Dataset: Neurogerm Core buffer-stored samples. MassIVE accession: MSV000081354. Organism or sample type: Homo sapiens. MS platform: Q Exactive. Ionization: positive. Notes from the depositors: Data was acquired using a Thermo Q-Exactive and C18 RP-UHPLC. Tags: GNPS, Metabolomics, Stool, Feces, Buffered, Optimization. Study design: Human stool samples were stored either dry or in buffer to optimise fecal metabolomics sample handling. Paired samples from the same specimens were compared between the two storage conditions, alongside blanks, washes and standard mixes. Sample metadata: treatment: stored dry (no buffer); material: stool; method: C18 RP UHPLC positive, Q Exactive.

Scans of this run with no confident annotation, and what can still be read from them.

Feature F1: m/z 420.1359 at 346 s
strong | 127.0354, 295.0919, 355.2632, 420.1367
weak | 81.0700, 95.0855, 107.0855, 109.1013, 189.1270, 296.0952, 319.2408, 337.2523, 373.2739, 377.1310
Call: Likely Dolutegravir, CC1CCOC2Cn3cc(C(=O)NCc4ccc(F)cc4F)c(=O)c(O)c3C(=O)N12 (C20H19F2N3O5, [M+H]+). Class: Pyridines and derivatives. Confidence 0.83.
Fragment ions: 420.1367: C20H20F2N3O5+ (precursor); 377.1310: C19H19F2N2O4+ (HNCO lost); 295.0919: C19H13F2O+ (CH7N3O4 lost)
Candidates for C20H19F2N3O5 [M+H]+, with the chance of each: 0.83 Dolutegravir, CC1CCOC2Cn3cc(C(=O)NCc4ccc(F)cc4F)c(=O)c(O)c3C(=O)N12; 0.05 COc1c2n(cc(C(=O)NCc3ccc(F)cc3F)c1=O)CC1OCC(C)N1C2=O; 0.12 something else

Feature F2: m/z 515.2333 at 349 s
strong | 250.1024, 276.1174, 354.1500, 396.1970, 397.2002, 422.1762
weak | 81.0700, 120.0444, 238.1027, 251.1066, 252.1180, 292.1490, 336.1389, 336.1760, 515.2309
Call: Likely CC(C)c1c(C(=O)Nc2ccccc2)c(-c2ccccc2)c(-c2ccc(F)cc2)n1CCC(O)CC(=O)O (C31H31FN2O4, [M+H]+). Class: Pyrroles. Confidence 0.71.
Fragment ions: 515.2309: C31H32FN2O4+ (precursor); 292.1490: C20H19FN+; 276.1174: C19H15FN+; 250.1024: C17H13FN+
Candidates for C31H31FN2O4 [M+H]+, with the chance of each: 0.71 CC(C)c1c(C(=O)Nc2ccccc2)c(-c2ccccc2)c(-c2ccc(F)cc2)n1CCC(O)CC(=O)O; 0.29 something else

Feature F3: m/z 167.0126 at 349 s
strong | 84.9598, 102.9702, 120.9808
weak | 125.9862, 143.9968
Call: Reads as inorganic or metal-containing ion. Confidence 0.80.

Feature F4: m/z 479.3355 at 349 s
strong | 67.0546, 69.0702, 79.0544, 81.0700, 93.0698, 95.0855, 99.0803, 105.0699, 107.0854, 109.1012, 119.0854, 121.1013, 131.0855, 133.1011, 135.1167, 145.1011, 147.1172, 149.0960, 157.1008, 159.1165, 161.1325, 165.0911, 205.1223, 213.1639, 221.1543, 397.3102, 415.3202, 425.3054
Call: Tentative composition C28H47O6+. This scan alone may not settle the call. Confidence 0.67.
Fragment ions: 425.3054: C28H41O3+ (3 H2O lost); 415.3202: C27H43O3+ (CH2O2 + H2O lost); 397.3102: C27H41O2+ (CH6O4 lost); 221.1543: C14H21O2+; 213.1639: C16H21+; 205.1223: C13H17O2+; 165.0911: C10H13O2+; 161.1325: C12H17+; 159.1165: C12H15+; 157.1008: C12H13+; 149.0960: C10H13O+; 147.1172: C11H15+; 145.1011: C11H13+; 135.1167: C10H15+; 133.1011: C10H13+; 131.0855: C10H11+; 121.1013: C9H13+; 119.0854: C9H11+; 109.1012: C8H13+; 107.0854: C8H11+; 105.0699: C8H9+; 99.0803: C6H11O+; 95.0855: C7H11+; 93.0698: C7H9+; 81.0700: C6H9+; 79.0544: C6H7+; 69.0702: C5H9+; 67.0546: C5H7+

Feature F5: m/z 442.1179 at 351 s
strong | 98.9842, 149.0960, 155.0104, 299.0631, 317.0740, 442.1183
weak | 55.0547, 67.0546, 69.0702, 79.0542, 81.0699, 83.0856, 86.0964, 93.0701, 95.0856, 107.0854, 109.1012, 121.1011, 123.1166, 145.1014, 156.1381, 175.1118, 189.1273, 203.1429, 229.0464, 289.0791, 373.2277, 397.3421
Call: [M+Na]+ of C20H19F2N3O5; best candidate, uncertain: Dolutegravir, CC1CCOC2Cn3cc(C(=O)NCc4ccc(F)cc4F)c(=O)c(O)c3C(=O)N12. Class: Pyridines and derivatives. Confidence 0.58.
Fragment ions: 442.1183: C20H19F2N3NaO5+ (precursor); 203.1429: C14H19O+; 189.1273: C13H17O+; 149.0960: C10H13O+; 123.1166: C9H15+; 121.1011: C9H13+; 109.1012: C8H13+; 107.0854: C8H11+; 95.0856: C7H11+; 86.0964: C5H12N+; 83.0856: C6H11+; 81.0699: C6H9+; 79.0542: C6H7+; 69.0702: C5H9+; 67.0546: C5H7+; 55.0547: C4H7+
Candidates for C20H19F2N3O5 [M+Na]+, with the chance of each: 0.58 Dolutegravir, CC1CCOC2Cn3cc(C(=O)NCc4ccc(F)cc4F)c(=O)c(O)c3C(=O)N12; 0.42 something else

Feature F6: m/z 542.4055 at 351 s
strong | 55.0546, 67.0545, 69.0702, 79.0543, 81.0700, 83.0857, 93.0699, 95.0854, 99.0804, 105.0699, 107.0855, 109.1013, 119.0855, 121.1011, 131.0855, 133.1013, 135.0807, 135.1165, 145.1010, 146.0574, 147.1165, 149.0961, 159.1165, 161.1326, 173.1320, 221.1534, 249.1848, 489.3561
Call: Ion C30H56NO7+, likely [M+NH4]+ of C30H52O7; structure open. Confidence 0.76.
Fragment ions: 489.3561: C30H49O5+ (2 H2O + NH3 lost); 249.1848: C16H25O2+; 221.1534: C14H21O2+; 173.1320: C13H17+; 161.1326: C12H17+; 159.1165: C12H15+; 149.0961: C10H13O+; 147.1165: C11H15+; 145.1010: C11H13+; 135.1165: C10H15+; 135.0807: C9H11O+; 133.1013: C10H13+; 131.0855: C10H11+; 121.1011: C9H13+; 119.0855: C9H11+; 109.1013: C8H13+; 107.0855: C8H11+; 105.0699: C8H9+; 99.0804: C6H11O+; 95.0854: C7H11+; 93.0699: C7H9+; 83.0857: C6H11+; 81.0700: C6H9+; 79.0543: C6H7+; 69.0702: C5H9+; 67.0545: C5H7+; 55.0546: C4H7+
Candidates for C30H52O7 [M+NH4]+, with the chance of each: 0.12 Cubensic acid, CCC(C)CC(C=C(C)C(O)C(C)C=CC(O)C(C)C=CC(O)C(C)C=C(C)C(O)C(C)C(=O)O)CO; 0.12 C=CC(C=C(O)C(O)C(C)C=CC(O)C(C)CCC(O)C(C)C=C(C)C(O)C(C)C(=O)O)CC(C)CC; 0.76 something else

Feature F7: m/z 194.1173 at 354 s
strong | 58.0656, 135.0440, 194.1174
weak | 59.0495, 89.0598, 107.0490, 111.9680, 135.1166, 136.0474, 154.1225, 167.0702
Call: [M]+ of C11H16NO2; best candidate, uncertain: (4-carboxyphenyl)methyl-trimethylazanium, C[N+](C)(C)Cc1ccc(C(=O)O)cc1. Confidence 0.57.
Fragment ions: 194.1174: C11H16NO2+ (precursor); 135.0440: C8H7O2+ (C3H9N lost); 107.0490: C7H7O+ (C4H9NO lost); 58.0656: C3H8N+ (C8H8O2 lost)
Candidates for C11H16NO2 [M]+, with the chance of each: 0.57 (4-carboxyphenyl)methyl-trimethylazanium, C[N+](C)(C)Cc1ccc(C(=O)O)cc1; 0.06 (3-carboxyphenyl)methyl-trimethylazanium, C[N+](C)(C)Cc1cccc(C(=O)O)c1; 0.37 something else

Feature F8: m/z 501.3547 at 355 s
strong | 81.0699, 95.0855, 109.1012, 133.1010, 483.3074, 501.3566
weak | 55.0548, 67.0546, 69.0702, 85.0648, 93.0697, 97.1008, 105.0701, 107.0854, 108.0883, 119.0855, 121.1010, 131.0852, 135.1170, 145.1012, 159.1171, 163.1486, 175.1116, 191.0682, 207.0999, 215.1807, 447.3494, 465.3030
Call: Tentative composition C29H50NaO5+. Another ion of the same compound would help confirm this. Confidence 0.66.
Fragment ions: 501.3566: C29H50NaO5+ (precursor); 447.3494: C28H47O4+ (CH3NaO lost); 215.1807: C16H23+; 207.0999: C10H16NaO3+; 191.0682: C9H12NaO3+; 175.1116: C12H15O+; 163.1486: C12H19+; 159.1171: C12H15+; 145.1012: C11H13+; 135.1170: C10H15+; 133.1010: C10H13+; 131.0852: C10H11+; 121.1010: C9H13+; 119.0855: C9H11+; 109.1012: C8H13+; 107.0854: C8H11+; 105.0701: C8H9+; 97.1008: C7H13+; 95.0855: C7H11+; 93.0697: C7H9+; 85.0648: C5H9O+; 81.0699: C6H9+; 69.0702: C5H9+; 67.0546: C5H7+; 55.0548: C4H7+

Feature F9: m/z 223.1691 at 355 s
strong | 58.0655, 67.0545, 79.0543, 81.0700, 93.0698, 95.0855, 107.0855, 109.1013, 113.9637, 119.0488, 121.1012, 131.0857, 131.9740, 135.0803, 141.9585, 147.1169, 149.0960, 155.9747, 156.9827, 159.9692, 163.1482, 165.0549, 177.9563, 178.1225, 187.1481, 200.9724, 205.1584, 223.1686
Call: Tentative composition C14H23O2+.

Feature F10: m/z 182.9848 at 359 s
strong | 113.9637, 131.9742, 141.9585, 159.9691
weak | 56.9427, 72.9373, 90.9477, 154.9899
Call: Reads as inorganic or metal-containing ion. Confidence 0.80.

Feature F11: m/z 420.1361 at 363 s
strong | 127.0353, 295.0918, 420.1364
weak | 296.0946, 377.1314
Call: Likely Dolutegravir, CC1CCOC2Cn3cc(C(=O)NCc4ccc(F)cc4F)c(=O)c(O)c3C(=O)N12 (C20H19F2N3O5, [M+H]+). Class: Pyridines and derivatives. Confidence 0.86.
Fragment ions: 420.1364: C20H20F2N3O5+ (precursor); 377.1314: C19H19F2N2O4+ (HNCO lost); 295.0918: C19H13F2O+ (CH7N3O4 lost)
Candidates for C20H19F2N3O5 [M+H]+, with the chance of each: 0.86 Dolutegravir, CC1CCOC2Cn3cc(C(=O)NCc4ccc(F)cc4F)c(=O)c(O)c3C(=O)N12; 0.05 COc1c2n(cc(C(=O)NCc3ccc(F)cc3F)c1=O)CC1OCC(C)N1C2=O; 0.09 something else

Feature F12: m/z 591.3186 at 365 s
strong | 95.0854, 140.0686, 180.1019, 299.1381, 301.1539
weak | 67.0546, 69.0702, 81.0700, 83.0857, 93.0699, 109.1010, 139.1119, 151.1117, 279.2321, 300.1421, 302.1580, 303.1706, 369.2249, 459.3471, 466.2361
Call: By mass alone: 95.0854 C7H11+, 81.0700 C6H9+, 69.0702 C5H9+, 67.0546 C5H7+. No confident formula. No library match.

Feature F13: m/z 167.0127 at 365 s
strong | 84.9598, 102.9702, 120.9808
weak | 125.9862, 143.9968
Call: Reads as inorganic or metal-containing ion. Confidence 0.80.

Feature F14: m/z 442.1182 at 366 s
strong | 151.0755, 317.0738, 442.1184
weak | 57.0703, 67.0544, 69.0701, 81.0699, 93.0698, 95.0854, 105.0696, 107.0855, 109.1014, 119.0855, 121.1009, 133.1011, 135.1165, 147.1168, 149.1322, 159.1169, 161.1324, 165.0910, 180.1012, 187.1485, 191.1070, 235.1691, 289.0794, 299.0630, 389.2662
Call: Likely Dolutegravir, CC1CCOC2Cn3cc(C(=O)NCc4ccc(F)cc4F)c(=O)c(O)c3C(=O)N12 (C20H19F2N3O5, [M+Na]+). This scan alone may not settle the call. Confidence 0.72.
Fragment ions: 442.1184: C20H19F2N3NaO5+ (precursor); 187.1485: C14H19+; 180.1012: C10H14NO2+; 165.0910: C10H13O2+; 161.1324: C12H17+; 149.1322: C11H17+; 147.1168: C11H15+; 135.1165: C10H15+; 133.1011: C10H13+; 121.1009: C9H13+; 119.0855: C9H11+; 109.1014: C8H13+; 107.0855: C8H11+; 105.0696: C8H9+; 95.0854: C7H11+; 93.0698: C7H9+; 81.0699: C6H9+; 69.0701: C5H9+; 67.0544: C5H7+; 57.0703: C4H9+
Candidates for C20H19F2N3O5 [M+Na]+, with the chance of each: 0.72 Dolutegravir, CC1CCOC2Cn3cc(C(=O)NCc4ccc(F)cc4F)c(=O)c(O)c3C(=O)N12; 0.28 something else

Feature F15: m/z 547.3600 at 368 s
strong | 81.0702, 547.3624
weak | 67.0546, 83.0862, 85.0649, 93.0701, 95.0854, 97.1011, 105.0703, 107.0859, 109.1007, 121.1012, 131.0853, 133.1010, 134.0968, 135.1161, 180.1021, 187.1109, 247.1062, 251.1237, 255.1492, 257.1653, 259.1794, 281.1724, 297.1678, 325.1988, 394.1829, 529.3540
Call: Tentative composition C30H52NaO7+. Confidence 0.57.
Fragment ions: 547.3624: C30H52NaO7+ (precursor); 325.1988: C16H30NaO5+; 281.1724: C14H26NaO4+; 187.1109: C13H15O+; 135.1161: C10H15+; 133.1010: C10H13+; 131.0853: C10H11+; 121.1012: C9H13+; 109.1007: C8H13+; 107.0859: C8H11+; 105.0703: C8H9+; 97.1011: C7H13+; 95.0854: C7H11+; 93.0701: C7H9+; 85.0649: C5H9O+; 83.0862: C6H11+; 81.0702: C6H9+; 67.0546: C5H7+

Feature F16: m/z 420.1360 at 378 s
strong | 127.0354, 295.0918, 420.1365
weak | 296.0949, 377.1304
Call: Likely Dolutegravir, CC1CCOC2Cn3cc(C(=O)NCc4ccc(F)cc4F)c(=O)c(O)c3C(=O)N12 (C20H19F2N3O5, [M+H]+). Class: Pyridines and derivatives. Confidence 0.86.
Fragment ions: 420.1365: C20H20F2N3O5+ (precursor); 377.1304: C19H19F2N2O4+ (HNCO lost); 295.0918: C19H13F2O+ (CH7N3O4 lost)
Candidates for C20H19F2N3O5 [M+H]+, with the chance of each: 0.86 Dolutegravir, CC1CCOC2Cn3cc(C(=O)NCc4ccc(F)cc4F)c(=O)c(O)c3C(=O)N12; 0.05 COc1c2n(cc(C(=O)NCc3ccc(F)cc3F)c1=O)CC1OCC(C)N1C2=O; 0.09 something else

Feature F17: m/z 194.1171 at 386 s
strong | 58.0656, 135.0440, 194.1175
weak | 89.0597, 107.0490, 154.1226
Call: [M]+ of C11H16NO2; best candidate, uncertain: (4-carboxyphenyl)methyl-trimethylazanium, C[N+](C)(C)Cc1ccc(C(=O)O)cc1. Confidence 0.58.
Fragment ions: 194.1175: C11H16NO2+ (precursor); 135.0440: C8H7O2+ (C3H9N lost); 107.0490: C7H7O+ (C4H9NO lost); 58.0656: C3H8N+ (C8H8O2 lost)
Candidates for C11H16NO2 [M]+, with the chance of each: 0.58 (4-carboxyphenyl)methyl-trimethylazanium, C[N+](C)(C)Cc1ccc(C(=O)O)cc1; 0.06 (3-carboxyphenyl)methyl-trimethylazanium, C[N+](C)(C)Cc1cccc(C(=O)O)c1; 0.36 something else

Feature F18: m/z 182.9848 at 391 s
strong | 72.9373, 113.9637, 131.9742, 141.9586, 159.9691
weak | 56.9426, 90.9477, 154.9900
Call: Reads as inorganic or metal-containing ion. Confidence 0.80.

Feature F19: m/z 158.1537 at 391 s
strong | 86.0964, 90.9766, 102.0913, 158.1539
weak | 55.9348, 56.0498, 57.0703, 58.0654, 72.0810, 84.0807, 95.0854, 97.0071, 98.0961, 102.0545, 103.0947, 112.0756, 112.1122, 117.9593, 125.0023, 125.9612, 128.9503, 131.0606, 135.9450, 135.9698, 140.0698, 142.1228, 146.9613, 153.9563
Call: Ion C9H20NO+, likely [M+H]+ of C9H19NO; structure open. Confidence 0.86.
Fragment ions: 158.1539: C9H20NO+ (precursor); 142.1228: C8H16NO+ (CH4 lost); 112.1122: C7H14N+ (C2H6O lost); 102.0913: C5H12NO+ (C4H8 lost); 86.0964: C5H12N+ (C4H8O lost); 72.0810: C4H10N+ (C5H10O lost); 57.0703: C4H9+ (C5H11NO lost)
